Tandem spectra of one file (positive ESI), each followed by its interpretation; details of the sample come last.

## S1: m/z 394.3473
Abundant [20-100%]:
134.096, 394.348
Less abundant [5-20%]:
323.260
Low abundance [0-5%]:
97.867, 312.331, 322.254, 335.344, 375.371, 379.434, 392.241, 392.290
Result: Tentatively DODPA, CC(C)(C)CC(C)(C)c1ccc(Nc2ccc(C(C)(C)CC(C)(C)C)cc2)cc1 (C28H43N, [M+H]+). Likely class: Benzene and substituted derivatives. A better scan would help confirm this. (p = 0.66). tR 11.2 min.
Annotated peaks: m/z 134.096 C9H12N+; m/z 322.254 C23H32N+ (C5H12 lost); m/z 394.348 precursor
Possible structures for C28H43N [M+H]+ (probability): 66% DODPA, CC(C)(C)CC(C)(C)c1ccc(Nc2ccc(C(C)(C)CC(C)(C)C)cc2)cc1; 11% CCCCCC(C)(C)c1ccc(Nc2ccc(C(C)(C)CCCCC)cc2)cc1; 4% CCC(C)(C)C(C)(C)c1ccc(Nc2ccc(C(C)(C)C(C)(C)CC)cc2)cc1; 19% something else

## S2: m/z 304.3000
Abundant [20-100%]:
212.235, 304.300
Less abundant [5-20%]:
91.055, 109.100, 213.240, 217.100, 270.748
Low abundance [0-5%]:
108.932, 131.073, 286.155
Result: Tentative composition C21H38N+. A better scan would help confirm this. tR 11.3 min.

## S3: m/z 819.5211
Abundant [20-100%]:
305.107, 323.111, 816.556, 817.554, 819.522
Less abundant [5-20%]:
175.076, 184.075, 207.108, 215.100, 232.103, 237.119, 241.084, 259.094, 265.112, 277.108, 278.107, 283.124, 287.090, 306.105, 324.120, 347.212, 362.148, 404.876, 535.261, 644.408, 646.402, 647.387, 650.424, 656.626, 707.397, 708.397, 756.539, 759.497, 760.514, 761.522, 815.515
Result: Ion C44H76NaO12+, likely [M+Na]+ of C44H76O12; structure open. (p = 0.73). tR 11.3 min.
Annotated peaks: m/z 175.076 C11H11O2+; m/z 241.084 C13H14NaO3+; m/z 259.094 C13H16NaO4+; m/z 277.108 C15H17O5+; m/z 305.107 C9H21O11+; m/z 707.397 C36H60NaO12+ (C8H16 lost); m/z 759.497 C42H72NaO10+ (C2H4O2 lost); m/z 819.522 precursor

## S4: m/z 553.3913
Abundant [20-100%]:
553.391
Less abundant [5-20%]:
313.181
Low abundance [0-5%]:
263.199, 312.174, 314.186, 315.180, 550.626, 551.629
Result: Ion C30H58NaO5S+, likely [M+Na]+ of C30H58O5S; structure open. (p = 0.70). tR 11.5 min.
Possible structures for C30H58O5S [M+Na]+ (probability): 37% Didodecyl 3,3'-sulphinylbispropionate, CCCCCCCCCCCCOC(=O)CC[S+]([O-])CCC(=O)OCCCCCCCCCCCC; 63% something else

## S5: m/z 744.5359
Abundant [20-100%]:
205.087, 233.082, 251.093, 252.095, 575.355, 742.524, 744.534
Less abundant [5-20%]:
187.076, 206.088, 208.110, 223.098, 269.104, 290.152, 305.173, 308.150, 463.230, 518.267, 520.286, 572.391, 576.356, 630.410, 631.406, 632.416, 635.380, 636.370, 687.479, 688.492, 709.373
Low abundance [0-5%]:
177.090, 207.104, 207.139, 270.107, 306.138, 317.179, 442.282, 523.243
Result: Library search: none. Ranked ion formulas (unconfirmed): C44H74NO8+ 0.11. tR 11.6 min.

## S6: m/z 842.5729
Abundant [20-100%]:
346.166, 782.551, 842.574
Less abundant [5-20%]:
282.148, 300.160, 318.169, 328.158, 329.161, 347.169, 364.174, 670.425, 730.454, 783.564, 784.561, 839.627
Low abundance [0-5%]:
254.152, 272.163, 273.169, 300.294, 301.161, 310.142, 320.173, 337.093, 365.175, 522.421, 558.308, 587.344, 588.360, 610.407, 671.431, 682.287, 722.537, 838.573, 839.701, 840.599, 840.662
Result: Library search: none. Formula: undetermined. Precursor loses C2H4O2 to 782.551. tR 11.7 min.

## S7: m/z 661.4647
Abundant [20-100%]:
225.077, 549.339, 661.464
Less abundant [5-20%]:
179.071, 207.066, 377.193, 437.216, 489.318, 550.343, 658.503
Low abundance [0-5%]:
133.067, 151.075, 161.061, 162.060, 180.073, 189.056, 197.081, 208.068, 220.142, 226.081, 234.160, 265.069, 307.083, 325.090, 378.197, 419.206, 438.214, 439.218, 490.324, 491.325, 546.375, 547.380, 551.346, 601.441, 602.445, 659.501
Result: Tentative composition C37H66NaO8+. (p = 0.57). tR 11.7 min.
Annotated peaks: m/z 151.075 C9H11O2+; m/z 161.061 C10H9O2+; m/z 179.071 C10H11O3+; m/z 189.056 C11H9O3+; m/z 197.081 C10H13O4+; m/z 207.066 C11H11O4+; m/z 225.077 C11H13O5+; m/z 325.090 C13H18NaO8+; m/z 377.193 C19H30NaO6+; m/z 419.206 C21H32NaO7+; m/z 437.216 C21H34NaO8+; m/z 489.318 C27H46NaO6+ (C10H20O2 lost); m/z 549.339 C29H50NaO8+ (C8H16 lost); m/z 601.441 C35H62NaO6+ (C2H4O2 lost); m/z 661.464 precursor

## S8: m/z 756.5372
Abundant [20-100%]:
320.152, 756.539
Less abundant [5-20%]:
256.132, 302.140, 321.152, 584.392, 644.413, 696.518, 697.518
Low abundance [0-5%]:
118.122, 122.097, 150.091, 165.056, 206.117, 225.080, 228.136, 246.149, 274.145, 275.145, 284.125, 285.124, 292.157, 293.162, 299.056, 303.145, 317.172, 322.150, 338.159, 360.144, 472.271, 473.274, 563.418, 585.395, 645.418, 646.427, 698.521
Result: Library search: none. Formula: undetermined. Precursor loses C2H4O2 to 696.518. Fragments with one fitting formula: 122.097 C8H12N+, 118.122 C6H16NO+. tR 11.8 min.

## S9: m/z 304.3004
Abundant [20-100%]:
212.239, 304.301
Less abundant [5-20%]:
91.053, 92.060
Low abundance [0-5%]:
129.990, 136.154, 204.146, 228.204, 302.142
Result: Ion formula C21H38N+; adduct and structure open. A better scan would help confirm this. tR 11.8 min.

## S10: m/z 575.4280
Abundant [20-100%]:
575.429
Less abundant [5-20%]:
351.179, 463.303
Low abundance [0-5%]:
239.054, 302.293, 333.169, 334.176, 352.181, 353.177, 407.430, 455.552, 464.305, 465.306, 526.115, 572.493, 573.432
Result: Ion C33H60NaO6+, likely [M+Na]+ of C33H60O6; structure open. A better scan would help confirm this. (p = 0.72). tR 12.0 min.
Annotated peaks: m/z 333.169 C17H26NaO5+; m/z 351.179 C17H28NaO6+; m/z 463.303 C25H44NaO6+ (C8H16 lost); m/z 575.429 precursor
Possible structures for C33H60O6 [M+Na]+ (probability): 22% tris(2-ethylhexyl) cyclohexane-1,2,4-tricarboxylate, CCCCC(CC)COC(=O)C1CCC(C(=O)OCC(CC)CCCC)C(C(=O)OCC(CC)CCCC)C1; 7% tris(2-ethylhexyl) cyclohexane-1,3,5-tricarboxylate, CCCCC(CC)COC(=O)C1CC(C(=O)OCC(CC)CCCC)CC(C(=O)OCC(CC)CCCC)C1; 3% tris(2-ethylhexyl) cyclohexane-1,2,3-tricarboxylate, CCCCC(CC)COC(=O)C1CCCC(C(=O)OCC(CC)CCCC)C1C(=O)OCC(CC)CCCC; 68% something else

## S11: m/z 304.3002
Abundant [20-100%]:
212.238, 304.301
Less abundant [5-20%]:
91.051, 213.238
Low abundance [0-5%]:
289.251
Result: Likely Benzododecinium, CCCCCCCCCCCC[N+](C)(C)Cc1ccccc1 or a close isomer (C21H38N, [M]+). Likely class: Benzene and substituted derivatives. (p = 0.86). tR 12.3 min.
Annotated peaks: m/z 212.238 C14H30N+ (C7H8 lost); m/z 304.301 precursor
Possible structures for C21H38N [M]+ (probability): 47% Benzododecinium, CCCCCCCCCCCC[N+](C)(C)Cc1ccccc1; 53% something else

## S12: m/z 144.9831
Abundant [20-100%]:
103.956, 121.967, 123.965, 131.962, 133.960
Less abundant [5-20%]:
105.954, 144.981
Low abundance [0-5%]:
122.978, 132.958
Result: Reads as inorganic or metal-containing ion. (p = 0.80). tR 12.4 min.

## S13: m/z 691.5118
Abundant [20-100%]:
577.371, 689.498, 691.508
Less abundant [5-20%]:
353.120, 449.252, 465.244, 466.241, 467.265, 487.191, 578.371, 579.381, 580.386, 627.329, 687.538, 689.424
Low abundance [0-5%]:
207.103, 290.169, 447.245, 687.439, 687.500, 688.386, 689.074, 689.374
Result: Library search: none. Ranked ion formulas (unconfirmed): C39H72NaO8+ 0.11. tR 12.4 min.

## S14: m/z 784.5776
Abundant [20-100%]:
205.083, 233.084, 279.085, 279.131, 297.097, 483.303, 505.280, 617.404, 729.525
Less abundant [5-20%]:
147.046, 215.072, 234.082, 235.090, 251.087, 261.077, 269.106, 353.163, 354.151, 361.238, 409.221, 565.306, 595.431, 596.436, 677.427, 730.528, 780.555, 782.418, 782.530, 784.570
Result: Tentative composition C44H83NO8P+. A better scan would help confirm this. tR 12.5 min.

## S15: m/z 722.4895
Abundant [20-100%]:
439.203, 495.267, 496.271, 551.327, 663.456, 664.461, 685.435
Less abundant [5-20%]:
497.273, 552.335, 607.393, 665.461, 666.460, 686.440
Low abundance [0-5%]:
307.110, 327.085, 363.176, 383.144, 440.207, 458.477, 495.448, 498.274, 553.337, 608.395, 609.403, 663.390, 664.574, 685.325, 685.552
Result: Tentative composition C44H69NO5P+. (p = 0.58). tR 12.7 min.
Annotated peaks: m/z 439.203 C26H32O4P+; m/z 495.267 C30H40O4P+; m/z 551.327 C34H48O4P+ (C10H21NO lost); m/z 607.393 C38H56O4P+ (C6H13NO lost); m/z 663.456 C42H64O4P+ (C2H5NO lost)

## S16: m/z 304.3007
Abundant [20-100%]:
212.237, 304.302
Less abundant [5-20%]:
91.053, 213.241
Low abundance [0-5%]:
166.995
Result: Likely Benzododecinium, CCCCCCCCCCCC[N+](C)(C)Cc1ccccc1 or a close isomer (C21H38N, [M]+). Likely class: Benzene and substituted derivatives. (p = 0.86). tR 12.8 min.
Annotated peaks: m/z 91.053 C7H7+; m/z 212.237 C14H30N+ (C7H8 lost); m/z 304.302 precursor
Possible structures for C21H38N [M]+ (probability): 47% Benzododecinium, CCCCCCCCCCCC[N+](C)(C)Cc1ccccc1; 53% something else

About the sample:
Species: Tunicata
Instrument: Bruker Maxis qTOF
Preparation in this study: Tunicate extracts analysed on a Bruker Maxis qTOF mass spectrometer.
Sample: setting: South Africa marine collection; material: tunicate extract; method: Bruker Maxis qTOF
Dataset: South African Tunicate Collection
